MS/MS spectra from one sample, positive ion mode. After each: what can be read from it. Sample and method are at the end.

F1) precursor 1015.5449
184.0734:66 195.0025:599[C3H9NaO6P+] 325.2742:260 326.2783:124 327.2801:34 519.2684:999 520.2705:176 520.3439:73 521.2725:34 521.3419:44
Best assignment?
A weak lead: LPG 17:1, C23H45O9P, [2M+Na]+. Another ion of the same compound would help confirm this. (p = 0.66). tR 7.9 min.

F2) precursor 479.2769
95.0858:37 98.9829:51[H4O4P+] 109.1006:53[C8H13+] 121.1008:49[C9H13+] 155.0108:53[C3H8O5P+] 216.0658:42 251.2316:40 265.2513:48[C18H33O+] 308.2913:64 325.2733:127[C20H37O3+] 339.2896:999[C21H39O3+] 340.2924:213 461.2643:59[C23H42O7P+ (H2O lost)] 463.3012:53
Annotation?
Ion formula probably C23H44O8P+. Another ion of the same compound would help confirm this. (p = 0.61). tR 8.2 min.

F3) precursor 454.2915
113.0001:128[CH6O4P+] 121.1030:37 139.1122:34 169.0260:194[C4H10O5P+] 187.0357:35 325.2740:999[C20H37O3+] 326.2772:289 327.2820:64 419.2571:61[C21H40O6P+ (H2O + NH3 lost)] 420.2605:39
Best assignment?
A weak lead: LPA 18:1, C21H41O7P, [M+NH4]+. (p = 0.66). tR 8.6 min.

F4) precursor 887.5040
95.0854:27 121.1033:53 135.1170:49[C10H15+] 137.1310:33 237.2210:31 311.2579:999[C19H35O3+] 312.2603:189 313.2651:64 325.2725:869[C20H37O3+] 326.2762:223 327.2783:46 748.4767:53
What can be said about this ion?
Ion formula probably C42H81O15P2+. (p = 0.58). tR 12.1 min.
Ranked candidates for C42H80O15P2 [M+H]+: CCCCCCC=CCCCCCCCC(=O)OCC(O)COP(=O)(O)OCC(O)COP(=O)(O)OCC(O)COC(=O)CCCCCCCC=CCCCCCCC (in silico) (0.11) | not listed (0.89)

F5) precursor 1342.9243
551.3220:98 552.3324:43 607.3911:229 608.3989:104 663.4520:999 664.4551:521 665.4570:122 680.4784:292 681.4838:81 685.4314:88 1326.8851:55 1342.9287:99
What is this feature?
Ion formula probably C84H130NO8P2+. Another ion of the same compound would help confirm this. Some main peaks are unassigned, so the spectrum may be mixed. tR 12.8 min.

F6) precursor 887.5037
237.2210:26 311.2574:999[C19H35O3+] 312.2616:151 313.2696:87 325.2734:801[C20H37O3+] 326.2762:196 327.2841:23
Annotation?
Ion formula probably C42H81O15P2+. (p = 0.58). tR 14.2 min.
Ranked candidates for C42H80O15P2 [M+H]+: CCCCCCC=CCCCCCCCC(=O)OCC(O)COP(=O)(O)OCC(O)COP(=O)(O)OCC(O)COC(=O)CCCCCCCC=CCCCCCCC (in silico) (0.11) | not listed (0.89)

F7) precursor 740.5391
123.1194:55 147.1194:57 197.0827:94 551.5019:999[C35H67O4+] 552.5049:362 553.5043:150 603.5349:124
Identity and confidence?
Ion formula probably C38H79NO10P+. tR 16.7 min.

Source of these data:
Sample origin: Achromobacter
Instrument: maXis
This injection: material: bacterial culture; health: cystic fibrosis lung isolate
Study: MicrobialIsolates CFlungs
